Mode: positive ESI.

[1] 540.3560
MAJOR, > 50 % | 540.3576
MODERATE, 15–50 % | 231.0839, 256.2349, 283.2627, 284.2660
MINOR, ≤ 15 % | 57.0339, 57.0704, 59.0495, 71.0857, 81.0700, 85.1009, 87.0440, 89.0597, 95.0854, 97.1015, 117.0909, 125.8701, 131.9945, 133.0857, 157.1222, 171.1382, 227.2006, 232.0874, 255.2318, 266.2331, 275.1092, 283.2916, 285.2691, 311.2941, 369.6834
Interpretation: Low-mass fragments fit 171.1382 C10H19O2+, 95.0854 C7H11+, 89.0597 C4H9O2+, 87.0440 C4H7O2+, 85.1009 C6H13+, 81.0700 C6H9+, 71.0857 C5H11+, 59.0495 C3H7O+, 57.0704 C4H9+, 57.0339 C3H5O+. Observed at 8.1 min.

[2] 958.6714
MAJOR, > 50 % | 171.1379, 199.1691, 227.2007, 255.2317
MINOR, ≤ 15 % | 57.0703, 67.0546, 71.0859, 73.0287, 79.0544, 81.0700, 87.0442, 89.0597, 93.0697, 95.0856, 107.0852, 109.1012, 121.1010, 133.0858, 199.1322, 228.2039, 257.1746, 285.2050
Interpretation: Low-mass fragments fit 109.1012 C8H13+, 95.0856 C7H11+, 89.0597 C4H9O2+, 87.0442 C4H7O2+, 81.0700 C6H9+, 71.0859 C5H11+, 67.0546 C5H7+, 57.0703 C4H9+. Observed at 8.8 min.

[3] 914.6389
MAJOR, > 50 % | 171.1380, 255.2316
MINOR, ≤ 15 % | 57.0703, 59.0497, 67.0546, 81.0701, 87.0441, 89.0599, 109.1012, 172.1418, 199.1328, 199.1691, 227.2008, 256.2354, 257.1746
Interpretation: Low-mass fragments fit 87.0441 C4H7O2+, 57.0703 C4H9+. Observed at 8.8 min.

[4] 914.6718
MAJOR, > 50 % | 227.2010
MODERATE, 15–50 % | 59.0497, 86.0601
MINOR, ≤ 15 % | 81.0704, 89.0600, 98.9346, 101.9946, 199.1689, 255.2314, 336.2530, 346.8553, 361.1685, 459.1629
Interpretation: Low-mass fragments fit 86.0601 C4H8NO+, 81.0704 C6H9+, 59.0497 C3H7O+. Observed at 9.3 min.

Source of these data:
Sample origin: Homo sapiens
Acquired on: Q Exactive
Study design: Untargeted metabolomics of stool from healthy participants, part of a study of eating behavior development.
Run details: method: C18 RP-UHPLC, Q Exactive, positive mode; clinical group: healthy; extract: ethanol-water (9:1); material: stool
Title: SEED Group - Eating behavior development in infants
